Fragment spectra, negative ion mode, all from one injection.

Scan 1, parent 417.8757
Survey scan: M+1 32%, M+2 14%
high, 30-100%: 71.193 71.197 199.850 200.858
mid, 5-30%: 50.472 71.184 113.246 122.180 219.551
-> Likely inorganic or metal-containing ion. Confidence 0.80. Observed at 520 s. CE 21.5.

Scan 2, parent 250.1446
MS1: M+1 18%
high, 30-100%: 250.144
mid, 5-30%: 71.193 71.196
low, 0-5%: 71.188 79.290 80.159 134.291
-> Likely inorganic or metal-containing ion. A better scan would help confirm this. Confidence 0.78. Observed at 528 s. CE 21.5.

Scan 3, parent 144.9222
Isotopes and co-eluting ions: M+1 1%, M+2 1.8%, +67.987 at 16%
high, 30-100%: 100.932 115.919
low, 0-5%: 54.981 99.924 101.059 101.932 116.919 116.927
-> Likely inorganic or metal-containing ion. Confidence 0.80. Observed at 532 s. CE 21.5.

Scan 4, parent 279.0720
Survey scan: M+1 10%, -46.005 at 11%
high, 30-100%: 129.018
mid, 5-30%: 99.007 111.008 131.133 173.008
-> Best ion formula, uncertain: C10H15O9-. A better scan would help confirm this. Observed at 531 s. CE 21.5.

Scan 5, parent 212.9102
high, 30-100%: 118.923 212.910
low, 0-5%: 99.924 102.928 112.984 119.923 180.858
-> Likely inorganic or metal-containing ion. Confidence 0.80. Observed at 519 s. CE 21.5.

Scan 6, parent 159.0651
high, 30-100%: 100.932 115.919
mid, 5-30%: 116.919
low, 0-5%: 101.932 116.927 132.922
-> Likely inorganic or metal-containing ion. Confidence 0.80. The spectrum may be mixed. Observed at 531 s. CE 21.5.

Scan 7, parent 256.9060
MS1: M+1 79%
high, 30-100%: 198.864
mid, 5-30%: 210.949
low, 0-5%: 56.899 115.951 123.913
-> Likely inorganic or metal-containing ion. A better scan would help confirm this. Confidence 0.78. Observed at 516 s. CE 21.5.

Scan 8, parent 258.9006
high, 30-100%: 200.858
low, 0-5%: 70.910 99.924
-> Likely inorganic or metal-containing ion. Confidence 0.80. Observed at 530 s. CE 21.5.

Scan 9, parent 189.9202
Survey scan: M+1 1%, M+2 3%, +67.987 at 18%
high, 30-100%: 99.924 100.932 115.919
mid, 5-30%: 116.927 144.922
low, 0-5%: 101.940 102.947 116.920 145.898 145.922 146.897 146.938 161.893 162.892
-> Likely inorganic or metal-containing ion. Confidence 0.80. Observed at 519 s. CE 21.5.

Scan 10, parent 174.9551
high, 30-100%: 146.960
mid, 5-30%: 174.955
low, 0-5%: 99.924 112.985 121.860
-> Best ion formula, uncertain: C4ClN2O4-. Confidence 0.63. Observed at 523 s. CE 21.5.
Structure candidates for C4HClN2O4 [M-H]-, most likely first: 1-chloro-1,3-diazinane-2,4,5,6-tetrone, O=C1NC(=O)N(Cl)C(=O)C1=O, p=0.13; O=C1NC(=O)C(=O)N(Cl)C1=O (in silico), p=0.09; none of these, p=0.78

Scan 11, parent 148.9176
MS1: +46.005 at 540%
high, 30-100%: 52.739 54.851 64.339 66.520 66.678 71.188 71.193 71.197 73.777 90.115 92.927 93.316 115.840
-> Likely inorganic or metal-containing ion. A better scan would help confirm this. Confidence 0.78. Observed at 522 s. CE 21.5.

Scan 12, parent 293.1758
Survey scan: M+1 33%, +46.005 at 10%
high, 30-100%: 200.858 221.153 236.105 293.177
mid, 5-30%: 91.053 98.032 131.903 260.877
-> Composition C17H25O4-; not identified further. A better scan would help confirm this. Observed at 531 s. CE 21.5.

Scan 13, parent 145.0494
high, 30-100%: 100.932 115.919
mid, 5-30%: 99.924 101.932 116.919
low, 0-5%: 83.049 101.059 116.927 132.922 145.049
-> Likely inorganic or metal-containing ion. Confidence 0.80. The spectrum may be mixed. Observed at 517 s. CE 21.5.

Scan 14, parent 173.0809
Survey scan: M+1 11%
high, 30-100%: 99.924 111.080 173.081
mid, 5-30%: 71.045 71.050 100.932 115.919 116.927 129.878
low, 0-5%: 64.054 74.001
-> Likely inorganic or metal-containing ion. Confidence 0.80. Observed at 531 s. CE 21.5.

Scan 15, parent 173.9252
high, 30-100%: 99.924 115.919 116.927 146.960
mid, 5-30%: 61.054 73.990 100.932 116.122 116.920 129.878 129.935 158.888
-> Likely inorganic or metal-containing ion. Confidence 0.80. Observed at 514 s. CE 21.5.

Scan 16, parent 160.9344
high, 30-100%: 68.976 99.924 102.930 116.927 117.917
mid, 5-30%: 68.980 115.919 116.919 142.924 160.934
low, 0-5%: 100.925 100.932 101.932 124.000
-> Likely inorganic or metal-containing ion. Confidence 0.80. The spectrum may be mixed. Observed at 518 s. CE 21.5.

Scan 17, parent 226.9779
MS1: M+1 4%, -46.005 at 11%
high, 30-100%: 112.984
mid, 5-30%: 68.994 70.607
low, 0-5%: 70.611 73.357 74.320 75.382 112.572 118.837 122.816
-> Likely inorganic or metal-containing ion. A better scan would help confirm this. Confidence 0.78. Observed at 513 s. CE 21.5.

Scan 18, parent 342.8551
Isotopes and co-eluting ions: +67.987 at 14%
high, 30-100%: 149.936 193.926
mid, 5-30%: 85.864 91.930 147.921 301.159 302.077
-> Likely inorganic or metal-containing ion. Confidence 0.80. Observed at 530 s. CE 21.5.

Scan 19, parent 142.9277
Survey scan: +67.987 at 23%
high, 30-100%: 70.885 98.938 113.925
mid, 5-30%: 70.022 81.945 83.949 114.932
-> Likely inorganic or metal-containing ion. Confidence 0.80. Observed at 520 s. CE 21.5.

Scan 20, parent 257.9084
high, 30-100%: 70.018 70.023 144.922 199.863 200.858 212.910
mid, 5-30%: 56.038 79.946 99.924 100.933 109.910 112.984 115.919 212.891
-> Likely inorganic or metal-containing ion. Confidence 0.80. Observed at 527 s. CE 21.5.

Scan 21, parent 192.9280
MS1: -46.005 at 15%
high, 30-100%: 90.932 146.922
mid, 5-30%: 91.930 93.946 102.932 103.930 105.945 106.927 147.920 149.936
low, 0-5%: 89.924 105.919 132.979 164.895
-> Likely inorganic or metal-containing ion. Confidence 0.80. Observed at 527 s. CE 21.5.

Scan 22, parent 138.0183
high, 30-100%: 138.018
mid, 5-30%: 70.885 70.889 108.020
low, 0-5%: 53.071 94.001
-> Likely inorganic or metal-containing ion. A better scan would help confirm this. Confidence 0.78. Observed at 526 s. CE 21.5.

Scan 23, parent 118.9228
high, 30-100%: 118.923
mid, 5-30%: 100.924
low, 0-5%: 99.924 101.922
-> Likely inorganic or metal-containing ion. Confidence 0.80. Observed at 532 s. CE 21.5.

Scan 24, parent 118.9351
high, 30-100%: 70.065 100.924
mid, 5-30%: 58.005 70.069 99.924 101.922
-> Likely inorganic or metal-containing ion. Confidence 0.80. The spectrum may be mixed. Observed at 528 s. CE 21.5.

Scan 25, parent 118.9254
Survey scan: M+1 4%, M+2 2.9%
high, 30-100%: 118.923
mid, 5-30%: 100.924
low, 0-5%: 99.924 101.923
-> Likely inorganic or metal-containing ion. Confidence 0.80. Observed at 528 s. CE 21.5.

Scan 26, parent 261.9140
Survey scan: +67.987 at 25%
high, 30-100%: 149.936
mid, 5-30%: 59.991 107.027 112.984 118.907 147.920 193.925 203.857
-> Likely inorganic or metal-containing ion. Confidence 0.80. Observed at 512 s. CE 21.5.

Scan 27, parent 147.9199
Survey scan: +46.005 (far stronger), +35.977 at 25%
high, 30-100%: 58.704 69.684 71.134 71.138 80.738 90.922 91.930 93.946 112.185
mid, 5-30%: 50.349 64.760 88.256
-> Likely inorganic or metal-containing ion. A better scan would help confirm this. Confidence 0.78. Observed at 521 s. CE 21.5.

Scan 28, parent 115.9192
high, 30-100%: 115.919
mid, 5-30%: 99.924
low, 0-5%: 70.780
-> Likely inorganic or metal-containing ion. A better scan would help confirm this. Confidence 0.78. Observed at 514 s. CE 21.5.

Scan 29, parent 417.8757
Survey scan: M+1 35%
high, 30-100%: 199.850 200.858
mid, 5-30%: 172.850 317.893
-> Likely inorganic or metal-containing ion. Confidence 0.65. Observed at 531 s. CE 21.5.

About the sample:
Sample origin: Solanum lycopersicum
Instrument: Thermo Q Exactive Plus Orbitrap
This injection: strain: Moneymaker; extract: isopropanol/chloroform/methanol lipid extraction; material: roots; treatment: hypoxia (48 h waterlogging); method: C30 reversed phase, negative mode; chromatography: Reversed phase; Thermo Accucore C30 (150 x 2.1mm,2.6um)
Title: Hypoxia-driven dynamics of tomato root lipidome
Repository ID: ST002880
